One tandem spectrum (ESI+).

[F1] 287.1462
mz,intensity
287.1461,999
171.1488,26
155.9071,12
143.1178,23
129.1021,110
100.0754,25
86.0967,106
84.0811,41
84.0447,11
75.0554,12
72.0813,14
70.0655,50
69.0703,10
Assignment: Fragments with one fitting formula: 143.1178 C7H15N2O+, 129.1021 C6H13N2O+, 86.0967 C5H12N+, 84.0811 C5H10N+, 84.0447 C4H6NO+, 75.0554 C2H7N2O+, 72.0813 C4H10N+, 70.0655 C4H8N+. Often a marker: 86.0967 (leucine or isoleucine immonium), 84.0811 (lysine or pipecolate immonium), 70.0655 (proline immonium); isomers are possible. Tentative formulas, best first: C10H19N6O4+ (95% of fragment height). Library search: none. Eluted at 2.2 min.

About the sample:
Species: Homo sapiens
Mass spectrometer: Q Exactive
Study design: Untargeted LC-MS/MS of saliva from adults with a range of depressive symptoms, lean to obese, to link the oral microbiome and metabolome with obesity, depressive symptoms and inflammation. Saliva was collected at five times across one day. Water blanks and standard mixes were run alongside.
Extract: 80% methanol
Time: 12:00 h
Material: saliva
Data set: SEED - Saliva Dataset
